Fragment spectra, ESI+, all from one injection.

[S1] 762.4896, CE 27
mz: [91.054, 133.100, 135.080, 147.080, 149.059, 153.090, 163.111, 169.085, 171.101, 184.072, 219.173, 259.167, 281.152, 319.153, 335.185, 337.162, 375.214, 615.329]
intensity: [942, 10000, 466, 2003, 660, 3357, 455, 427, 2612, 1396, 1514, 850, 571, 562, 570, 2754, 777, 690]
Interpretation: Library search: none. Formula: undetermined. Fragments with one fitting formula: 133.100 C10H13+, 91.054 C7H7+. RT 8.1 min.

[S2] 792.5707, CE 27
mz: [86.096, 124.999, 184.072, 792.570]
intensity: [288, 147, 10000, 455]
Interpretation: A weak lead: PC 34:2;O2, C42H80NO10P, [M+H]+. What was isolated is the M+2 isotope of that ion. Estimated probability 0.53. RT 7.9 min.

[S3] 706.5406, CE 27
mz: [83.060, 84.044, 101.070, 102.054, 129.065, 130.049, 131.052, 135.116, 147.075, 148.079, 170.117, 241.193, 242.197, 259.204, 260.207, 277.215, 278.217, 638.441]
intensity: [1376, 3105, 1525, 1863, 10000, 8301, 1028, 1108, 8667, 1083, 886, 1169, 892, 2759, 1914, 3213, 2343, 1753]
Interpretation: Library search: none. Formula: undetermined. Fragments with one fitting formula: 135.116 C10H15+, 130.049 C5H8NO3+, 102.054 C4H8NO2+, 101.070 C4H9N2O+, 84.044 C4H6NO+, 83.060 C4H7N2+. Commonly read as 84.044 (glutamate or glutamine fragment), though other structures fit. RT 8.4 min.

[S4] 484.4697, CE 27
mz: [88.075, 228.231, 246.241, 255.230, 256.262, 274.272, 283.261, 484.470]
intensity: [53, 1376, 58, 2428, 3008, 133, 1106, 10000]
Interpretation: Best ion formula, uncertain: C30H62NO3+. Estimated probability 0.75. RT 8.5 min.
Peaks: m/z 228.231 C14H30NO+; m/z 255.230 C16H31O2+; m/z 256.262 C16H34NO+; m/z 274.272 C16H36NO2+; m/z 283.261 C18H35O2+; m/z 484.470 C30H62NO3+ precursor

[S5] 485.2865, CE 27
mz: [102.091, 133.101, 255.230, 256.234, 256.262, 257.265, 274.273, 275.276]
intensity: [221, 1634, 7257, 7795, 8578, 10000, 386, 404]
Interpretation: Ion formula C29H41O6+; adduct and structure open. This scan alone may not settle the call. The spectrum may be mixed. RT 8.4 min.

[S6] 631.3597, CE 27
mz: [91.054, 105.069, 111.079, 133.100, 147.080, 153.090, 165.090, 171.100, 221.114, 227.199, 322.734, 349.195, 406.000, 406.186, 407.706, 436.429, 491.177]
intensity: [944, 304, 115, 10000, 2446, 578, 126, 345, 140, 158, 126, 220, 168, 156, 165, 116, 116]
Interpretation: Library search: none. Tentative formulas, best first: C39H51O7+, score 0.09. Fragments with one fitting formula: 133.100 C10H13+, 91.054 C7H7+. RT 7.9 min.

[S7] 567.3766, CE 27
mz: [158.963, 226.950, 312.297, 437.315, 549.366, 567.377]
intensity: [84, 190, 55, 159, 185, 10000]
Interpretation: Likely formula C29H56N2O5S ([M+Na]+, ion C29H56N2NaO5S+). This ion alone may not settle the call. Estimated probability 0.84. RT 8.0 min.
Peaks: m/z 549.366 C29H54N2NaO4S+ (loss of H2O); m/z 567.377 C29H56N2NaO5S+ precursor

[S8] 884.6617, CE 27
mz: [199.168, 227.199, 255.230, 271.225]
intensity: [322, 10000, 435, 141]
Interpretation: Likely formula C46H90O14 ([M+NH4]+, ion C46H94NO14+). Estimated probability 0.94. RT 8.4 min.
Candidates for C46H90O14 [M+NH4]+, with the chance of each: CCCCCCCCCCCC(=O)OCCOCCOCCOCCOCCOCCOCCOCCOCCOCCOCCOC(=O)CCCCCCCCCCC 30%; CCCCCCCCCCCCCC(=O)OCCOCCOCCOCCOCCOCCOCCOCCOCCOCCOCCOC(=O)CCCCCCCCC (in silico) 8%; other 62%
Peaks: m/z 227.199 C14H27O2+; m/z 255.230 C16H31O2+

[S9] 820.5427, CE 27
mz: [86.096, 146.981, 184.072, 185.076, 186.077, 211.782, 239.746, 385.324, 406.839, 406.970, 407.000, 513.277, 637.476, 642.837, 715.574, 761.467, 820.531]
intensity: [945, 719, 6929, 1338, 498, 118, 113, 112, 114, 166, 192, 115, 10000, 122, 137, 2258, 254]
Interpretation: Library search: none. Formula: undetermined. Neutral losses: C3H9N to 761.467. Fragments with one fitting formula: 86.096 C5H12N+. RT 7.9 min.

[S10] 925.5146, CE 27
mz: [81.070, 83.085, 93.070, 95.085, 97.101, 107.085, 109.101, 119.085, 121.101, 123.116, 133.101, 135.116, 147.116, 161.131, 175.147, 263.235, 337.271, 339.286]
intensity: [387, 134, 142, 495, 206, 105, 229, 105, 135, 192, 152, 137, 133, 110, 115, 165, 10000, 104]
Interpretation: [M+H]+ of C45H82O15P2; probably DLCL 36:4, CCCCCC=CC=CCCCCCCCCC(=O)OCC(O)COP(=O)(O)OCC(O)COP(=O)(O)OCC(O)COC(=O)CCCCCCCCC=CC=CCCCCC or a near isomer. Likely class: Glycerophospholipids. Estimated probability 0.74. RT 7.9 min.
Candidates for C45H82O15P2 [M+H]+, with the chance of each: DLCL 36:4, CCCCCC=CC=CCCCCCCCCC(=O)OCC(O)COP(=O)(O)OCC(O)COP(=O)(O)OCC(O)COC(=O)CCCCCCCCC=CC=CCCCCC 40%; other 60%
Peaks: m/z 95.085 C7H11+; m/z 337.271 C21H37O3+

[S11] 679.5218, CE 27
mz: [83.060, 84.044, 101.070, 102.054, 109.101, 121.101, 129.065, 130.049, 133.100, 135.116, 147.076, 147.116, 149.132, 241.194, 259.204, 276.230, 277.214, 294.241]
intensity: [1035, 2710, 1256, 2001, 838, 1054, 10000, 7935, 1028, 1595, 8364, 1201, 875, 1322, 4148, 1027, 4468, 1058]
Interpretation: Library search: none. Formula: undetermined. Fragments with one fitting formula: 135.116 C10H15+, 133.100 C10H13+, 130.049 C5H8NO3+, 121.101 C9H13+, 109.101 C8H13+, 102.054 C4H8NO2+, 101.070 C4H9N2O+, 84.044 C4H6NO+, 83.060 C4H7N2+. Commonly read as 84.044 (glutamate or glutamine fragment), though other structures fit. RT 8.3 min.

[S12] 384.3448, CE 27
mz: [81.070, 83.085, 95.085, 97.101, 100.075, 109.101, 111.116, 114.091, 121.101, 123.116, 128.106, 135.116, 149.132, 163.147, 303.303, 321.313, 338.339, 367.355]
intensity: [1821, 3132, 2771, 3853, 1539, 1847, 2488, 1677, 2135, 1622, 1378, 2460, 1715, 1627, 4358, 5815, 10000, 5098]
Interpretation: Best ion formula, uncertain: C23H46NO3+. Estimated probability 0.79. RT 8.3 min.
Peaks: m/z 81.070 C6H9+; m/z 83.085 C6H11+; m/z 95.085 C7H11+; m/z 97.101 C7H13+; m/z 100.075 C5H10NO+; m/z 109.101 C8H13+; m/z 111.116 C8H15+; m/z 114.091 C6H12NO+; m/z 121.101 C9H13+; m/z 123.116 C9H15+; m/z 128.106 C7H14NO+; m/z 135.116 C10H15+; m/z 149.132 C11H17+; m/z 163.147 C12H19+; m/z 303.303 C22H39+ (loss of CH7NO3); m/z 321.313 C22H41O+ (loss of CH5NO2); m/z 338.339 C22H44NO+ (loss of CH2O2)

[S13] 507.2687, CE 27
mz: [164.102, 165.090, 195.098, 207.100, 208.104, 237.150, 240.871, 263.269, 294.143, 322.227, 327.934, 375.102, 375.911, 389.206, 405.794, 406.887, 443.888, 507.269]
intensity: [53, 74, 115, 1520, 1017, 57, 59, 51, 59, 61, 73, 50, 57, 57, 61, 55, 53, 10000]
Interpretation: [M+Na]+ of C29H40O6, probably CCCc1ccc(C2OC(C(O)CO)C3OC(c4ccc(CCC)cc4)OC(CCC)C3O2)cc1. This ion alone may not settle the call. Estimated probability 0.72. RT 8.3 min.
Peaks: m/z 165.090 C10H13O2+; m/z 195.098 C9H16NaO3+; m/z 207.100 C12H15O3+; m/z 507.269 C29H40NaO6+ precursor

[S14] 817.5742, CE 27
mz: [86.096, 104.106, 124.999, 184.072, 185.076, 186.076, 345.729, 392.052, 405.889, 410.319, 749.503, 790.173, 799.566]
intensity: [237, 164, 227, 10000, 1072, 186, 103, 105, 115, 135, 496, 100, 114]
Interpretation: A weak lead: PC 36:3;O2, C44H82NO10P, [M+H]+. What was isolated is the M+1 isotope of that ion. Estimated probability 0.69. RT 7.8 min.

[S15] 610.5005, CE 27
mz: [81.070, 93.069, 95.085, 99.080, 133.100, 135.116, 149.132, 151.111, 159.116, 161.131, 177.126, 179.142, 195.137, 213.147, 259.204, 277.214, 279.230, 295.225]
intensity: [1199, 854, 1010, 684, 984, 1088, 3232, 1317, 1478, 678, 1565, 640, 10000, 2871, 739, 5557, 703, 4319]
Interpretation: Likely formula C36H64O6 ([M+NH4]+, ion C36H68NO6+). Estimated probability 0.76. RT 8.3 min.
Peaks: m/z 81.070 C6H9+; m/z 93.069 C7H9+; m/z 95.085 C7H11+; m/z 99.080 C6H11O+; m/z 133.100 C10H13+; m/z 135.116 C10H15+; m/z 149.132 C11H17+; m/z 151.111 C10H15O+; m/z 159.116 C12H15+; m/z 161.131 C12H17+; m/z 177.126 C12H17O+; m/z 179.142 C12H19O+; m/z 195.137 C12H19O2+; m/z 213.147 C12H21O3+; m/z 259.204 C18H27O+; m/z 277.214 C18H29O2+; m/z 279.230 C18H31O2+; m/z 295.225 C18H31O3+

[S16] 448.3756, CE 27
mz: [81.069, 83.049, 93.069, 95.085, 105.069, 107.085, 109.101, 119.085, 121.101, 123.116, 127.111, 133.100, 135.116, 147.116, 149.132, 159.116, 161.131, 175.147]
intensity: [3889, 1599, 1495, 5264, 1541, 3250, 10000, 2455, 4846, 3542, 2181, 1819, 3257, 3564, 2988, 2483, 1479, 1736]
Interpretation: Likely formula C28H46O3 ([M+NH4]+, ion C28H50NO3+). Estimated probability 0.88. RT 7.9 min.
Peaks: m/z 81.069 C6H9+; m/z 83.049 C5H7O+; m/z 93.069 C7H9+; m/z 95.085 C7H11+; m/z 105.069 C8H9+; m/z 107.085 C8H11+; m/z 109.101 C8H13+; m/z 119.085 C9H11+; m/z 121.101 C9H13+; m/z 123.116 C9H15+; m/z 127.111 C8H15O+; m/z 133.100 C10H13+; m/z 135.116 C10H15+; m/z 147.116 C11H15+; m/z 149.132 C11H17+; m/z 159.116 C12H15+; m/z 161.131 C12H17+; m/z 175.147 C13H19+

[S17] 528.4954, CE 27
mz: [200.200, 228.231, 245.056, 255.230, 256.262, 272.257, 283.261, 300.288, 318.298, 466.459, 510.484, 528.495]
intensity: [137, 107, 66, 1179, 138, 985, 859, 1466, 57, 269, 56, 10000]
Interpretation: Best ion formula, uncertain: C32H66NO4+. Estimated probability 0.53. RT 8.2 min.
Candidates for C32H65NO4 [M+H]+, with the chance of each: CCCCCCCCCCCCCCCC(=O)OCCN(CCCCCCCCCC)CCOCCO (in silico) 10%; other 90%
Peaks: m/z 200.200 C12H26NO+; m/z 228.231 C14H30NO+; m/z 255.230 C16H31O2+; m/z 256.262 C16H34NO+; m/z 272.257 C16H34NO2+; m/z 283.261 C18H35O2+; m/z 300.288 C18H38NO2+; m/z 466.459 C30H60NO2+ (loss of C2H6O2); m/z 528.495 C32H66NO4+ precursor

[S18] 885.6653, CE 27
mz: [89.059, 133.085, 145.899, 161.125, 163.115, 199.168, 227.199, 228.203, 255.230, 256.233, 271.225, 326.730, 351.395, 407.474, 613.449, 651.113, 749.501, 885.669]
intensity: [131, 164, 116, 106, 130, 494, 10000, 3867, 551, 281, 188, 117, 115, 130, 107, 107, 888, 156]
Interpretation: Tentatively CCCCCCCCCCCCCCCC(=O)OCCOCCOCCOCCOCCOCCOCCOCCOCCOCCOCCOC(=O)CCCCCCC or a related isomer (C46H90O14, [M+NH4]+). What was isolated is the M+1 isotope of that ion. Estimated probability 0.52. RT 8.4 min.

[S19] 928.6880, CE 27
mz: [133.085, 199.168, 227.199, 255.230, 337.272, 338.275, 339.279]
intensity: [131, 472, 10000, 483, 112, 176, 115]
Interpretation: Tentatively CCCCCCCCCCCC(=O)OCCOCCOCCOCCOCCOCCOCCOCCOCCOCCOCCOCCOC(=O)CCCCCCCCCCC or a related isomer (C48H94O15, [M+NH4]+). Likely class: Glycerolipids. Estimated probability 0.53. RT 8.2 min.
Candidates for C48H94O15 [M+NH4]+, with the chance of each: CCCCCCCCCCCC(=O)OCCOCCOCCOCCOCCOCCOCCOCCOCCOCCOCCOCCOC(=O)CCCCCCCCCCC 53%; CCCCCCCCCCCCCC(=O)OCCOCCOCCOCCOCCOCCOCCOCCOCCOCCOCCOCCOC(=O)CCCCCCCCC (in silico) 5%; other 42%
Peaks: m/z 199.168 C12H23O2+; m/z 227.199 C14H27O2+; m/z 255.230 C16H31O2+

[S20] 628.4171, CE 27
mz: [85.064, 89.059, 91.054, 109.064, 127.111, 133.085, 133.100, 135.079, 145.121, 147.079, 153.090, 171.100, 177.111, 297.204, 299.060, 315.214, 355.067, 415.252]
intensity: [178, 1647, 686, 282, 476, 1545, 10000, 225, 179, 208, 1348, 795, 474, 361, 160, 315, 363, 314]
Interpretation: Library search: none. Tentative formulas, best first: C30H63NO10P+, score 0.30. Fragments with one fitting formula: 133.100 C10H13+, 91.054 C7H7+, 89.059 C4H9O2+. Commonly read as 89.059 (polyethylene glycol unit), though other structures fit. RT 7.8 min.

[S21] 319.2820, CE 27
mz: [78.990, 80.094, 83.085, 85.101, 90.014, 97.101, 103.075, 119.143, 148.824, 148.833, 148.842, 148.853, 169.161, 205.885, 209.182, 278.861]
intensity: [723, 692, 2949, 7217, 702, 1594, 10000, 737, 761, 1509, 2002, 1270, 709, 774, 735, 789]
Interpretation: Best ion formula, uncertain: C18H39O4+. This spectrum alone may not be enough to confirm it. Estimated probability 0.66. RT 8.3 min.
Candidates for C18H38O4 [M+H]+, with the chance of each: Triethylene Glycol Monododecyl Ether, CCCCCCCCCCCCOCCOCCOCCO 31%; other 69%
Peaks: m/z 83.085 C6H11+; m/z 85.101 C6H13+; m/z 97.101 C7H13+; m/z 103.075 C5H11O2+

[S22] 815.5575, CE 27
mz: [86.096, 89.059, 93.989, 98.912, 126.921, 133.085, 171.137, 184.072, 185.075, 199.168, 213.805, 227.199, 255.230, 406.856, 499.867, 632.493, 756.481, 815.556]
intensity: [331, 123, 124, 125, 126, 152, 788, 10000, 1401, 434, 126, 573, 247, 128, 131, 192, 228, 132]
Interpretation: Best ion formula, uncertain: C44H81NO10P+. What was isolated is the M+1 isotope of that ion. Estimated probability 0.70. RT 8.1 min.

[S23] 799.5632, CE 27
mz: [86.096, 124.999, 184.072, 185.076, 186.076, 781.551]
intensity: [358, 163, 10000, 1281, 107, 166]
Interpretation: A weak lead: PC 36:4;O, C44H80NO9P, [M+H]+. What was isolated is the M+1 isotope of that ion. Estimated probability 0.56. RT 8.2 min.

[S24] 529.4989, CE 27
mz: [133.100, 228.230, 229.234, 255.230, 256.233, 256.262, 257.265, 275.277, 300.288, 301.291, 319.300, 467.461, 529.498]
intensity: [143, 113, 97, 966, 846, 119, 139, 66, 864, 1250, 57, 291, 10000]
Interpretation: Best ion formula, uncertain: C32H66NO4+. What was isolated is the M+1 isotope of that ion. RT 8.1 min.

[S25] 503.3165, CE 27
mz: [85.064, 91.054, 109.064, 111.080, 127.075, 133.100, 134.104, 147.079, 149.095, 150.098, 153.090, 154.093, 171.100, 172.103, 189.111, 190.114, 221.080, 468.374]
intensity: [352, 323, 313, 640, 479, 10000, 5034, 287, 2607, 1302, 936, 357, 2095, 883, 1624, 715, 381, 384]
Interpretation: [M+NH4]+ of C29H40O6, probably CCCc1ccc(C2OC(C(O)CO)C3OC(c4ccc(CCC)cc4)OC(CCC)C3O2)cc1. Likely class: Benzene and substituted derivatives. What was isolated is the M+1 isotope of that ion. Estimated probability 0.75. RT 8.2 min.

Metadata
Sample origin: Helicoverpa armigera
Mass spectrometer: Thermo Fusion Tribrid Orbitrap
Sample: treatment: artificial diet with rCanPI-7 protease inhibitor; medium: artificial diet; material: whole larvae; method: positive mode; time: mid response (12-24 h); chromatography: Reversed phase; ACQUITY UPLC HSS T3 (100 x 2.1mm,1.8um)
Title: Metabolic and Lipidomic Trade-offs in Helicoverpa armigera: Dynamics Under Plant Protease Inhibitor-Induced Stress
